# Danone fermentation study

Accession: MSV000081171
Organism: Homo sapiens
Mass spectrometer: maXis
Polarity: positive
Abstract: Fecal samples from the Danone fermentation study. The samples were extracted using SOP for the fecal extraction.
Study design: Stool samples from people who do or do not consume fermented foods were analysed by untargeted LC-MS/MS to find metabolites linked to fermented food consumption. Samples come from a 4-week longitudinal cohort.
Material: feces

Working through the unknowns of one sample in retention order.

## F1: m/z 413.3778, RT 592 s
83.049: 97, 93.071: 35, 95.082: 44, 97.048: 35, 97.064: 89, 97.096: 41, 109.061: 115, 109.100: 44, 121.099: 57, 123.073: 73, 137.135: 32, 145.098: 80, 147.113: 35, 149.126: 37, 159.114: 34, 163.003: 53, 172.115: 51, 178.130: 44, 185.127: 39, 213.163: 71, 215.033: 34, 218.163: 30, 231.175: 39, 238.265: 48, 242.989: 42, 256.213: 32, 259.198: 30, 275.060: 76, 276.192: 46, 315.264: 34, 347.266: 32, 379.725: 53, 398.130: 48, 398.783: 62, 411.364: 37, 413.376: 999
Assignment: Best ion formula, uncertain: C29H49O+.

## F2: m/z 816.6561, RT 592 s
101.055: 71, 101.070: 97, 101.095: 95 [C6H13O+], 117.092: 181, 245.225: 116 [C18H29+], 262.251: 259 [C18H32N+], 263.243: 150, 264.264: 90, 280.264: 352 [C18H34NO+], 298.273: 176 [C18H36NO2+], 301.188: 72, 338.341: 109 [C22H44NO+], 401.222: 79, 461.241: 104, 461.354: 78, 462.242: 102 [C22H38O10+•], 470.310: 105, 534.272: 109, 535.271: 364, 536.274: 240, 618.586: 93, 636.544: 81, 636.594: 756 [C40H78NO4+], 637.596: 190, 654.602: 999 [C40H80NO5+], 655.603: 602 [C44H79O3+], 656.614: 212 [C40H82NO5+], 679.517: 74, 748.553: 79, 791.545: 76, 812.567: 86, 813.090: 79, 813.582: 690, 814.451: 100, 814.551: 671, 815.034: 440
Assignment: A weak lead: HexCer 40:1;O4, C46H89NO10, [M+H]+. This scan alone may not settle the call.

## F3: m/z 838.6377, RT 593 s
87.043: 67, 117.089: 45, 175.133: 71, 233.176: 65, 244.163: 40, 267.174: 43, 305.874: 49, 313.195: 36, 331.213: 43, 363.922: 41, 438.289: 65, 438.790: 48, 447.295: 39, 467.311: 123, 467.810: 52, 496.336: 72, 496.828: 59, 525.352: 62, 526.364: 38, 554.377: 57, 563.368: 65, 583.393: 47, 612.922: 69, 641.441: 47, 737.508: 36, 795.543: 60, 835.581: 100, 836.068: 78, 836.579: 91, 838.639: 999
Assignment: Best ion formula, uncertain: C46H89NNaO10+. This ion alone may not settle the call.

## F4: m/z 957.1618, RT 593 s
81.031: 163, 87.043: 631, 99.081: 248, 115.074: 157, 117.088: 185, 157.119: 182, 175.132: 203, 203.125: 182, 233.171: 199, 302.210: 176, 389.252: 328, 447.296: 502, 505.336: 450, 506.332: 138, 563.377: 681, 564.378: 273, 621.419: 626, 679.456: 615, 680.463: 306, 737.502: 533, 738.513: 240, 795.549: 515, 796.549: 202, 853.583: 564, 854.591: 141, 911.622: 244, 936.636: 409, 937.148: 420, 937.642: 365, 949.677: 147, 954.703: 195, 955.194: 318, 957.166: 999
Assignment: Small ions: 99.081 C6H11O+, 87.043 C4H7O2+.

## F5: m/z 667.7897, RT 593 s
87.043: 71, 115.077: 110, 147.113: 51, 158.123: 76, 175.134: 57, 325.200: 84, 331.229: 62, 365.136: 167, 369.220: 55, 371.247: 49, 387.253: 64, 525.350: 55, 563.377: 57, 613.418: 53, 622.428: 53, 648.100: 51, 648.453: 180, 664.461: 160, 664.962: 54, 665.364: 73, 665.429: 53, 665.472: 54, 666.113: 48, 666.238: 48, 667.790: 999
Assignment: Reads as inorganic or metal-containing ion. This scan alone may not settle the call.

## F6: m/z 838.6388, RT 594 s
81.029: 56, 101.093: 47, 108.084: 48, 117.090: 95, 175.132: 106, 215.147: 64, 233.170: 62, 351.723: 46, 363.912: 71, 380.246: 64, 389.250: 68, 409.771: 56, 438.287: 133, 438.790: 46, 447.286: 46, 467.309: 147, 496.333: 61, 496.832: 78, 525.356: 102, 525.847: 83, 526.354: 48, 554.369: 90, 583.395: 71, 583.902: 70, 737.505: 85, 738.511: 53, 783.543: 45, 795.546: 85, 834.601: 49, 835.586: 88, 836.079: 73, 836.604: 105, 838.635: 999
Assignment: Best ion formula, uncertain: C46H89NNaO10+. This ion alone may not settle the call.

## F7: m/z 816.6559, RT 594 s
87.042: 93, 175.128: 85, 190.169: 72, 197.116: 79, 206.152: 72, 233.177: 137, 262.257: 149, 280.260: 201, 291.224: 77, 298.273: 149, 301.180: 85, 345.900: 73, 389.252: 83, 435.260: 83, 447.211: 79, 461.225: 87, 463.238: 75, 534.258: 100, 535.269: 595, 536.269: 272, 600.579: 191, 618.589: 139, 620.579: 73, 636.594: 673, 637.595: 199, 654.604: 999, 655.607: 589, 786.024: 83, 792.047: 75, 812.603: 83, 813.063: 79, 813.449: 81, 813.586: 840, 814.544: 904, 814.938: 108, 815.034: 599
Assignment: Composition C46H90NO10+; not identified further. This scan alone may not settle the call.

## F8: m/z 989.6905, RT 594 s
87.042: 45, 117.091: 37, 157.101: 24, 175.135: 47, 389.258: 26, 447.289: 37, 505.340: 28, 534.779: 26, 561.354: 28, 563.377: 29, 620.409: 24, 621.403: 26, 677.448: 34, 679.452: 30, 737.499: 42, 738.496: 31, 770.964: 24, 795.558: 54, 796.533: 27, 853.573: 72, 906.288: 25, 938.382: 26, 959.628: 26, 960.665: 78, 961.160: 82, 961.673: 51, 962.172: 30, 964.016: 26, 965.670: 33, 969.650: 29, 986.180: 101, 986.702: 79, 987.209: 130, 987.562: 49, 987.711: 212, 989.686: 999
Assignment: Small ions: 157.101 C12H13+, 117.091 C6H13O2+.

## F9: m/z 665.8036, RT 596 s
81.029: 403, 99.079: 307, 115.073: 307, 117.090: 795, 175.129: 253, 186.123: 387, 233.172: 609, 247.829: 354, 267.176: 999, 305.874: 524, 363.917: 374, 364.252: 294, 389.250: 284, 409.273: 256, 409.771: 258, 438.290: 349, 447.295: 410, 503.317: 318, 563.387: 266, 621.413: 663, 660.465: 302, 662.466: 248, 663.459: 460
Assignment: Reads as inorganic or metal-containing ion. This scan alone may not settle the call.

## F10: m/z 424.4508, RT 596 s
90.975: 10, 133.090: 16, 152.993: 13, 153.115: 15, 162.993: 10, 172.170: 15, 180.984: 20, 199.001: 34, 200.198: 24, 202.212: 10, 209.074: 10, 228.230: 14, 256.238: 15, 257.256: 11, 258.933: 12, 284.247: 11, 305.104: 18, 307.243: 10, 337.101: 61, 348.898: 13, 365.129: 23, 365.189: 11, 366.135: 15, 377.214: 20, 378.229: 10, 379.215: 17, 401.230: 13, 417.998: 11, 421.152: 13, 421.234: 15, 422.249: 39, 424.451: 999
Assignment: Best ion formula, uncertain: C28H58NO+. This scan alone may not settle the call.

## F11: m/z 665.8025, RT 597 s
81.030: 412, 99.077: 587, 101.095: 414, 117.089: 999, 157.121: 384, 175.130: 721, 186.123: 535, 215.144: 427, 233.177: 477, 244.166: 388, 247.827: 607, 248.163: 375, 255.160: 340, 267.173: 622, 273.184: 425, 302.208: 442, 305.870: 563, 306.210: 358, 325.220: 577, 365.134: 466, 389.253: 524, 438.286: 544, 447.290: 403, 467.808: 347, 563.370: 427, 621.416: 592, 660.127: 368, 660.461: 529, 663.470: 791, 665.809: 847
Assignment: Reads as inorganic or metal-containing ion. This scan alone may not settle the call.

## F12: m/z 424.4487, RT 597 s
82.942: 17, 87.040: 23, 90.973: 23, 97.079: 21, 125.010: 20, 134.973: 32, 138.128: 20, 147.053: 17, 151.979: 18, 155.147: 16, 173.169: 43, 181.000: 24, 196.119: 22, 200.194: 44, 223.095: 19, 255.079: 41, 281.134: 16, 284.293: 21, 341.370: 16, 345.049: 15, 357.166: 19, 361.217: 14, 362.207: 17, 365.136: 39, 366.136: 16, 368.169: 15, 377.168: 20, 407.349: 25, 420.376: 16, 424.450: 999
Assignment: Best ion formula, uncertain: C28H58NO+. This scan alone may not settle the call.

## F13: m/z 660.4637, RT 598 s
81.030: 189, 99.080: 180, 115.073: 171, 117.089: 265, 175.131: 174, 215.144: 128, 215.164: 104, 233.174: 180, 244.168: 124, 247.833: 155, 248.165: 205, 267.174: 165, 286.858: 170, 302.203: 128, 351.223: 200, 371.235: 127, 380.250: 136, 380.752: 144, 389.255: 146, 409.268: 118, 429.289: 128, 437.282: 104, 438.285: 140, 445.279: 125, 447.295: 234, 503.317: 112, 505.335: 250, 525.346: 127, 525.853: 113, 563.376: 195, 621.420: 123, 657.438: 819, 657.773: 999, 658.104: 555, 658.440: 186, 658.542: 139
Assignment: Small ions: 99.080 C6H11O+.

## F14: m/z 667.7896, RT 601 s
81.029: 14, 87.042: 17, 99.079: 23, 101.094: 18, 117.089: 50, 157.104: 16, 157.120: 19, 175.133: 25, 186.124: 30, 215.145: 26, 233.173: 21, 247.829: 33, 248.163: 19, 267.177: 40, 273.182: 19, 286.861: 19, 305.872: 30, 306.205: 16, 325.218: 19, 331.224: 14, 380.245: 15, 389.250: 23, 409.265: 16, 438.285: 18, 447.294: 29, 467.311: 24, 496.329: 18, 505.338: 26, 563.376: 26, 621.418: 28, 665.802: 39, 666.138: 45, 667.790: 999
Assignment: Reads as inorganic or metal-containing ion. This scan alone may not settle the call.

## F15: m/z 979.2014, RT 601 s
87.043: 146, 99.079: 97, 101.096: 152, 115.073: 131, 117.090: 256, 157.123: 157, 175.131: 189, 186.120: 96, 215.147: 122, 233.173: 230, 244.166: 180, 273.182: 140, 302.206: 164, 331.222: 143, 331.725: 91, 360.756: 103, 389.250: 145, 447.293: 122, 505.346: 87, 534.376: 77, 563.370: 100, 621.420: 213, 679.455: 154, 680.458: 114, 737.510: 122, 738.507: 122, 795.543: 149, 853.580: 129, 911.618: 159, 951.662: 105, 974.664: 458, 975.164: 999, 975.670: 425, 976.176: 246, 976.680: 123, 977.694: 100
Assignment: Small ions: 101.096 C6H13O+, 87.043 C4H7O2+.

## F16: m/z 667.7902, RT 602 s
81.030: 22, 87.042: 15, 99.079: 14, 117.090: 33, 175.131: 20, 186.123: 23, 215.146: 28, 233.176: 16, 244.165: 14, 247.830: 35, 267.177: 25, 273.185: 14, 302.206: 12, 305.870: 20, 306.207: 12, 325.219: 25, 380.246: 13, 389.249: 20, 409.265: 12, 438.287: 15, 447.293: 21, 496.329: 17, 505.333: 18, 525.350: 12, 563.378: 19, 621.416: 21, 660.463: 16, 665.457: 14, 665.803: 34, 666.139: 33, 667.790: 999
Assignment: Reads as inorganic or metal-containing ion. This scan alone may not settle the call.
